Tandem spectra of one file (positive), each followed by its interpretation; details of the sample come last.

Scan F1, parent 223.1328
53.0393[100] C4H5+ loss of C9H14O3
57.0706[85] C4H9+ loss of C9H10O3
67.0549[234] C5H7+ loss of C8H12O3
79.0549[113] C6H7+ loss of C7H12O3
81.0341[473] C5H5O+ loss of C8H14O2
81.0705[301] C6H9+ loss of C7H10O3
93.0703[176] C7H9+ loss of C6H10O3
95.0497[119] C6H7O+ loss of C7H12O2
95.0860[224] C7H11+ loss of C6H8O3
105.0704[91] C8H9+ loss of C5H10O3
107.0495[118] C7H7O+ loss of C6H12O2
107.0860[82] C8H11+ loss of C5H8O3
117.0702[100] C9H9+ loss of C4H10O3
121.0652[98] C8H9O+ loss of C5H10O2
123.0807[215] C8H11O+ loss of C5H8O2
135.1170[189] C10H15+ loss of C3H4O3
140.9612[76]
145.0648[129] C10H9O+ loss of C3H10O2
149.0234[999]
149.1326[87] C11H17+ loss of C2H2O3
158.9705[107]
159.1166[128] C12H15+ loss of CH2O2 + H2O
162.0620[90]
169.1014[86] C13H13+ loss of 3 H2O
176.9807[371]
187.1117[120] C13H15O+ loss of 2 H2O
199.9966[625]
205.1221[86] C13H17O2+ loss of H2O
Annotation: Best ion formula, uncertain: C13H19O3+. Retention 11.4 min.

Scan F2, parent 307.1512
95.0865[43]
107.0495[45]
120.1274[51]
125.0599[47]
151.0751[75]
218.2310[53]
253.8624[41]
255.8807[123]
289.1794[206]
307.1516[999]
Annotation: Ion formula C15H24NaO5+; adduct and structure open. This ion alone may not settle the call. Retention 11.4 min.

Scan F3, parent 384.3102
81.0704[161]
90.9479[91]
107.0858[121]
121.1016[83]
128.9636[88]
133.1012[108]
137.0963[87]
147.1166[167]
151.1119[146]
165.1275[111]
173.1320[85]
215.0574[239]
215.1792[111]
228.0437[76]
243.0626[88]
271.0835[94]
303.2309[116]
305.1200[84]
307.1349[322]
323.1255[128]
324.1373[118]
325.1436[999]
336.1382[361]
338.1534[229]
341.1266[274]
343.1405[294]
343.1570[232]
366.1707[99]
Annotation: Best ion formula, uncertain: C22H42NO4+. Much of the strong signal is not assigned to this ion. Retention 11.4 min.

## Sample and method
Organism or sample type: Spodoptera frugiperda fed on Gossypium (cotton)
Mass spectrometer: Q Exactive
Preparation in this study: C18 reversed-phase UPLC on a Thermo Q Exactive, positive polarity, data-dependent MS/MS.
Material: larval faeces
Method: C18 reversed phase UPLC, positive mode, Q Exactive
Title: Massive Cotton pos gutcontent faeces
